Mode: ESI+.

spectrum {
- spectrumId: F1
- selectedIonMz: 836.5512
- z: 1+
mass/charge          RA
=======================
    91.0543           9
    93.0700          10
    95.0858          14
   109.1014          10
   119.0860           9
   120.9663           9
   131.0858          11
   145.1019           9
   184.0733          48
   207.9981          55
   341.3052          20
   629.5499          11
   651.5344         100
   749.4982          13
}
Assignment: Low-mass fragments fit 145.1019 C11H13+, 131.0858 C10H11+, 119.0860 C9H11+, 109.1014 C8H13+, 95.0858 C7H11+, 93.0700 C7H9+, 91.0543 C7H7+. No formula scored well. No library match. Retention 27.3 min.

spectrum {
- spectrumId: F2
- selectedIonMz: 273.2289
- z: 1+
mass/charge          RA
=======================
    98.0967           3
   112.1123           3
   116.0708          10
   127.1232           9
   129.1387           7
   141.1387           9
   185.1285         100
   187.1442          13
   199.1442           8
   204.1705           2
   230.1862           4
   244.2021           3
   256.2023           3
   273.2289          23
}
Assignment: C13H29N4O2+; most likely C13H28N4O2 as [M+H]+. No structure assigned. Retention 20.2 min.
Peaks: 116.0708 = C5H10NO2+ loss of C8H19N3 | 127.1232 = C7H15N2+ loss of C6H14N2O2 | 129.1387 = C7H17N2+ loss of C6H12N2O2 | 141.1387 = C8H17N2+ loss of C5H12N2O2 | 185.1285 = C9H17N2O2+ loss of C4H12N2 | 187.1442 = C9H19N2O2+ loss of C4H10N2 | 199.1442 = C10H19N2O2+ loss of C3H10N2 | 273.2289 = C13H29N4O2+ precursor

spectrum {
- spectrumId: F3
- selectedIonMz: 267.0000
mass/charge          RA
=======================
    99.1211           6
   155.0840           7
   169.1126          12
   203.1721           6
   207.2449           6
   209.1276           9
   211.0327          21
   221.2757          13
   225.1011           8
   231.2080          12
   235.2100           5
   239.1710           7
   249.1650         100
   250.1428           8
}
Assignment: Likely inorganic or metal-containing ion. This scan alone may not settle the call. Retention 19.5 min.

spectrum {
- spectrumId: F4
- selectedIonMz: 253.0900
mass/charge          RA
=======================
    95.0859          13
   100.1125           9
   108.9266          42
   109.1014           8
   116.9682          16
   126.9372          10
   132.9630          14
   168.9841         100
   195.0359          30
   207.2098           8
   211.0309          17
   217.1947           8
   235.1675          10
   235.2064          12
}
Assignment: Low-mass fragments fit 109.1014 C8H13+, 95.0859 C7H11+. No formula scored well. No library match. Retention 17.1 min.

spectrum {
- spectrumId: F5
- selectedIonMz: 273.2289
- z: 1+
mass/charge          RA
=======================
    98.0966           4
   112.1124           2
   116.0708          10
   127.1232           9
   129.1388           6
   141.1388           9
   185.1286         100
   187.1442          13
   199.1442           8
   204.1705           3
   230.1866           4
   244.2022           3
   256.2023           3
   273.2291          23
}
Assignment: C13H29N4O2+; most likely C13H28N4O2 as [M+H]+. No structure assigned. Retention 16.0 min.
Peaks: 116.0708 = C5H10NO2+ loss of C8H19N3 | 127.1232 = C7H15N2+ loss of C6H14N2O2 | 129.1388 = C7H17N2+ loss of C6H12N2O2 | 141.1388 = C8H17N2+ loss of C5H12N2O2 | 185.1286 = C9H17N2O2+ loss of C4H12N2 | 187.1442 = C9H19N2O2+ loss of C4H10N2 | 199.1442 = C10H19N2O2+ loss of C3H10N2 | 230.1866 = C11H24N3O2+ loss of C2H5N | 273.2291 = C13H29N4O2+ precursor

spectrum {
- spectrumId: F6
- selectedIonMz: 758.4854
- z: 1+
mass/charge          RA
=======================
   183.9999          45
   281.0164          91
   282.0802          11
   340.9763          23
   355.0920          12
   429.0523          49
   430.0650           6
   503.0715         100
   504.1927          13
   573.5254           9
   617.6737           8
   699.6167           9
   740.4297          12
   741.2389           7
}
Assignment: Ion formula probably C44H64N5O6+. Another ion of the same compound would help confirm this. Some main peaks are unassigned, so the spectrum may be mixed. Retention 27.8 min.

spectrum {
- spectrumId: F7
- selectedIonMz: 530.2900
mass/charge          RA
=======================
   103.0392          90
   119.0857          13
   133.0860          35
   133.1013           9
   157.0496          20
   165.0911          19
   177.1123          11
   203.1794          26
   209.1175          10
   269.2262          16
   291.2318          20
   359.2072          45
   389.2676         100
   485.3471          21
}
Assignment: Ion formula probably C26H45NO8P+. Likely class: Glycerophospholipids. This scan alone may not settle the call. Retention 15.6 min.
Peaks: 103.0392 = C4H7O3+ | 119.0857 = C9H11+ | 133.0860 = C6H13O3+ | 133.1013 = C10H13+ | 157.0496 = C7H9O4+ | 165.0911 = C10H13O2+ | 177.1123 = C8H17O4+ | 203.1794 = C15H23+ | 209.1175 = C12H17O3+ | 269.2262 = C20H29+ | 291.2318 = C19H31O2+ | 389.2676 = C24H37O4+ loss of C2H8NO4P

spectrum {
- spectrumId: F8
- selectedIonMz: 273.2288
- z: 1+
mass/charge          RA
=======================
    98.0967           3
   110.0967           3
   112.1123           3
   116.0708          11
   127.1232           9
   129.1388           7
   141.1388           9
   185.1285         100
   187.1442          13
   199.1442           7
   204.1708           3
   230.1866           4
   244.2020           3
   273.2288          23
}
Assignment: C13H29N4O2+; most likely C13H28N4O2 as [M+H]+. No structure assigned. Retention 17.2 min.
Peaks: 116.0708 = C5H10NO2+ loss of C8H19N3 | 127.1232 = C7H15N2+ loss of C6H14N2O2 | 129.1388 = C7H17N2+ loss of C6H12N2O2 | 141.1388 = C8H17N2+ loss of C5H12N2O2 | 185.1285 = C9H17N2O2+ loss of C4H12N2 | 187.1442 = C9H19N2O2+ loss of C4H10N2 | 199.1442 = C10H19N2O2+ loss of C3H10N2 | 273.2288 = C13H29N4O2+ precursor

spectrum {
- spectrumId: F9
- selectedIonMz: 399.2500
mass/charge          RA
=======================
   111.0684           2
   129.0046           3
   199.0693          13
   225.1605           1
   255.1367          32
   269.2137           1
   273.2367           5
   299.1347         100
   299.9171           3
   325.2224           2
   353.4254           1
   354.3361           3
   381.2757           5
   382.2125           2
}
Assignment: Ion formula probably C18H40O7P+. Some main peaks are unassigned, so the spectrum may be mixed. Retention 28.3 min.

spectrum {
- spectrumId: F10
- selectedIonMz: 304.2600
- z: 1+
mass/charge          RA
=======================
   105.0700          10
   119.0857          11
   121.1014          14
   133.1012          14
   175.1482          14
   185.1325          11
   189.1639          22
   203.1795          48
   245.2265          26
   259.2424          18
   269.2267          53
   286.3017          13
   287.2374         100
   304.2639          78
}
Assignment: No formula scored well. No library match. Retention 20.2 min.

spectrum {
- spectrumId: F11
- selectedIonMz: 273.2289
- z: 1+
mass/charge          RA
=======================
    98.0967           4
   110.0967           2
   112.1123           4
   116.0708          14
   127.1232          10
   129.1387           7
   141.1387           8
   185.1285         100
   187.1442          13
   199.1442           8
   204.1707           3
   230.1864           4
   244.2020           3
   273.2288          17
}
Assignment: C13H29N4O2+; most likely C13H28N4O2 as [M+H]+. No structure assigned. Retention 24.7 min.
Peaks: 98.0967 = C6H12N+ loss of C7H17N3O2 | 116.0708 = C5H10NO2+ loss of C8H19N3 | 127.1232 = C7H15N2+ loss of C6H14N2O2 | 129.1387 = C7H17N2+ loss of C6H12N2O2 | 141.1387 = C8H17N2+ loss of C5H12N2O2 | 185.1285 = C9H17N2O2+ loss of C4H12N2 | 187.1442 = C9H19N2O2+ loss of C4H10N2 | 199.1442 = C10H19N2O2+ loss of C3H10N2 | 230.1864 = C11H24N3O2+ loss of C2H5N | 273.2288 = C13H29N4O2+ precursor

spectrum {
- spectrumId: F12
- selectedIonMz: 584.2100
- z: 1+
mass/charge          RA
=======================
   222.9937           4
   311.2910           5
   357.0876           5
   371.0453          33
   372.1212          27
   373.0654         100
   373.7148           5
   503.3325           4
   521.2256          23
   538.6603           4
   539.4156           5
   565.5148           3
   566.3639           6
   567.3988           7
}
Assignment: Formula candidates: C28H35NNaO11+ 0.17. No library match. Retention 24.7 min.

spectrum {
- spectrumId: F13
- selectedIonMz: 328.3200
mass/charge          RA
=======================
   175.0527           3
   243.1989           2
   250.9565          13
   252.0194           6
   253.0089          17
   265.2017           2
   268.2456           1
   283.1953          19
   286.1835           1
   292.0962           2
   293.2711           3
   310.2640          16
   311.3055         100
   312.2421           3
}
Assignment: Ion formula probably C20H42NO2+. This scan alone may not settle the call. Some main peaks are unassigned, so the spectrum may be mixed. Retention 26.5 min.

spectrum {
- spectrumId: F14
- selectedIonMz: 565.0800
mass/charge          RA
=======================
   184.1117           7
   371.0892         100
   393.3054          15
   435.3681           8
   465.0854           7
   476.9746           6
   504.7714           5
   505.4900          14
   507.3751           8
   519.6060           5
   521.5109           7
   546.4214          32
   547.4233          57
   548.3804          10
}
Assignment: Ion formula probably C16H27N2O16P2+. This scan alone may not settle the call. Retention 26.1 min.

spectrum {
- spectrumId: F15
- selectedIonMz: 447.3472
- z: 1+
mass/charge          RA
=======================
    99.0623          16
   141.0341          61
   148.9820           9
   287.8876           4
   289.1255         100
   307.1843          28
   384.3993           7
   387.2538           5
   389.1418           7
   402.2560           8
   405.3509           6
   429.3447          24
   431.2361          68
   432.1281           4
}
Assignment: Ion formula probably C28H47O4+. Some main peaks are unassigned, so the spectrum may be mixed. Retention 18.8 min.

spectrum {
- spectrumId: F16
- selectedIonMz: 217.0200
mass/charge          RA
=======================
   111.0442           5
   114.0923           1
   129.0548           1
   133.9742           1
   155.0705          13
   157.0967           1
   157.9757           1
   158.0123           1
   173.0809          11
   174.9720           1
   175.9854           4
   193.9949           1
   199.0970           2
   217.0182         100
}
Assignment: No formula scored well. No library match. Retention 27.1 min.

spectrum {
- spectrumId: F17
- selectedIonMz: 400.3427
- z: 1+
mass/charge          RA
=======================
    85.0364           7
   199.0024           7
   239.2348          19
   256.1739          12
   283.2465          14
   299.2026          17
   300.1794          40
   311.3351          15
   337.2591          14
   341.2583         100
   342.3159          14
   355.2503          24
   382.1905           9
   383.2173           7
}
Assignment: Ion formula probably C23H46NO4+. Retention 19.8 min.

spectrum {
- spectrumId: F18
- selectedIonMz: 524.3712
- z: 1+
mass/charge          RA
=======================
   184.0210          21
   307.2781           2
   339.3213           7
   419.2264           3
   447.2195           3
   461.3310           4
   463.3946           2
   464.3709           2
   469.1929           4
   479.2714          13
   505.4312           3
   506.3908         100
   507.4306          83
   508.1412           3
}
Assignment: Ion formula probably C26H55NO7P+. Some main peaks are unassigned, so the spectrum may be mixed. Retention 26.9 min.

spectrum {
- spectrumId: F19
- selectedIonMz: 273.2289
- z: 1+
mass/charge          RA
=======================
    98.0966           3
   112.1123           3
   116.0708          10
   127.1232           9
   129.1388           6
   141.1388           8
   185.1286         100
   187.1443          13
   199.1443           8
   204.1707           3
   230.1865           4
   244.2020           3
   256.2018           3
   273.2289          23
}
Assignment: C13H29N4O2+; most likely C13H28N4O2 as [M+H]+. No structure assigned. Retention 26.8 min.
Peaks: 116.0708 = C5H10NO2+ loss of C8H19N3 | 127.1232 = C7H15N2+ loss of C6H14N2O2 | 129.1388 = C7H17N2+ loss of C6H12N2O2 | 141.1388 = C8H17N2+ loss of C5H12N2O2 | 185.1286 = C9H17N2O2+ loss of C4H12N2 | 187.1443 = C9H19N2O2+ loss of C4H10N2 | 199.1443 = C10H19N2O2+ loss of C3H10N2 | 230.1865 = C11H24N3O2+ loss of C2H5N | 273.2289 = C13H29N4O2+ precursor

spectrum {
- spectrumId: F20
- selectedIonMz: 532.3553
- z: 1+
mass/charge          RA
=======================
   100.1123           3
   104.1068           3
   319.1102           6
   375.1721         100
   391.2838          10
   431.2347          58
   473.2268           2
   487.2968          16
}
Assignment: Mass differences fit C2H7N to 487.2968. Formula candidates: C31H51NO4P+ 0.76. If right, neutral C31H50NO4P, [M+H]+. Assuming C31H51NO4P+: fragment formulas: 487.2968 C29H44O4P+, 431.2347 C25H36O4P+, 375.1721 C21H28O4P+, 319.1102 C17H20O4P+. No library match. Retention 17.5 min.

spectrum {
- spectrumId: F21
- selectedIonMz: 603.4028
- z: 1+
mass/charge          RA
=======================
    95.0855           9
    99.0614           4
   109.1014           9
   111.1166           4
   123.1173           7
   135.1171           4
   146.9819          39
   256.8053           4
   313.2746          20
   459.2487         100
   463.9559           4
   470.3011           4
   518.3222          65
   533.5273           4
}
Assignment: Low-mass fragments fit 123.1173 C9H15+, 109.1014 C8H13+, 95.0855 C7H11+. No formula scored well. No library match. Retention 16.8 min.

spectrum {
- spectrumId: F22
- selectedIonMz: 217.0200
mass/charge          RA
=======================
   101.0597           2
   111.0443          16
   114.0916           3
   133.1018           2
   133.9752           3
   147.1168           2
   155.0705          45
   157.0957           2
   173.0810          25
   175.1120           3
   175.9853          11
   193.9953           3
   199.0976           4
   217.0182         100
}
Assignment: No formula scored well. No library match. Retention 28.3 min.

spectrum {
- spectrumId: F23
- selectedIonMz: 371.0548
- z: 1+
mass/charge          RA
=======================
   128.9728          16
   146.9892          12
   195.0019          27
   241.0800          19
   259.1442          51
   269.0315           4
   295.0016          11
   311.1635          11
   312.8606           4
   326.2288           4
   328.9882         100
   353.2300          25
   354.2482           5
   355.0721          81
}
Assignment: Likely metal adduct ion. This scan alone may not settle the call. Retention 26.5 min.

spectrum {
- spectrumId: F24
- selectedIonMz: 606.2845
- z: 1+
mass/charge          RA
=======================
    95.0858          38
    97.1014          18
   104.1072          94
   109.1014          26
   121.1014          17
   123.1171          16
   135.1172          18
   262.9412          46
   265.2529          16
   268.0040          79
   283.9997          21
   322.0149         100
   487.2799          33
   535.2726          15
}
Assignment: Low-mass fragments fit 135.1172 C10H15+, 123.1171 C9H15+, 121.1014 C9H13+, 109.1014 C8H13+, 104.1072 C5H14NO+, 97.1014 C7H13+, 95.0858 C7H11+. Often a marker: 104.1072 (choline); isomers are possible. No formula scored well. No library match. Retention 22.9 min.

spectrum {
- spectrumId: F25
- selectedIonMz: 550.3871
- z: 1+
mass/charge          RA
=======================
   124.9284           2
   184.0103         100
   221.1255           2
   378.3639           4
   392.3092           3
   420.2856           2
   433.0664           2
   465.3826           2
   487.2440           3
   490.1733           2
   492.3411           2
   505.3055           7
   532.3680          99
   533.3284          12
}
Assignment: Ion formula probably C28H57NO7P+. Some main peaks are unassigned, so the spectrum may be mixed. Retention 22.6 min.

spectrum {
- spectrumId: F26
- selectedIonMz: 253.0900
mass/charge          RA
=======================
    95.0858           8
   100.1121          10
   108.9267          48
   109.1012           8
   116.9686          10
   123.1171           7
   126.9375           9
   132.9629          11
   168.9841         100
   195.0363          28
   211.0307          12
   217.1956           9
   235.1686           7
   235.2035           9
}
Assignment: Low-mass fragments fit 123.1171 C9H15+, 109.1012 C8H13+, 95.0858 C7H11+. No formula scored well. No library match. Retention 21.0 min.

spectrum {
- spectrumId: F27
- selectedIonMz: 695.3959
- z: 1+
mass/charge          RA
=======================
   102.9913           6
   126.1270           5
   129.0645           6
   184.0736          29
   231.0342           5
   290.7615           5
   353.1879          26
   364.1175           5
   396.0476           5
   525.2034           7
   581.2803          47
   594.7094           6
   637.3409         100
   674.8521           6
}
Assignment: Formula candidates: C32H59N2O14+ 0.10. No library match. Retention 25.3 min.

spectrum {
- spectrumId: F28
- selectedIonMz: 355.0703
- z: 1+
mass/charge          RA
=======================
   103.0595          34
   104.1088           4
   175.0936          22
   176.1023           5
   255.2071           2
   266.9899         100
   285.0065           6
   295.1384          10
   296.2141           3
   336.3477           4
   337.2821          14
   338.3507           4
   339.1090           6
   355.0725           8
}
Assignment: Likely siloxane background ion. This scan alone may not settle the call. Retention 24.3 min.

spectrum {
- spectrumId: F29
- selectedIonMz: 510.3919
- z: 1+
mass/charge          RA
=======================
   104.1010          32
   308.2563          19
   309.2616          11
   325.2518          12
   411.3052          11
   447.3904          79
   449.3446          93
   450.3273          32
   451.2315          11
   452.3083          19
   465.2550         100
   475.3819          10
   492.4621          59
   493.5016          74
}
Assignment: Composition C26H57NO6P+; not identified further. This scan alone may not settle the call. Some main peaks are unassigned, so the spectrum may be mixed. Retention 25.9 min.

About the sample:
Sample origin: Mus musculus
MS platform: LTQ Orbitrap Velos
Run details: method: lipidomics LC-MS/MS positive mode, LTQ Orbitrap Velos; material: lung; time: 2 days
Project: Mouse lung lipidome response to a wild type infectious clone of H7N9 Influenza virus and mutants
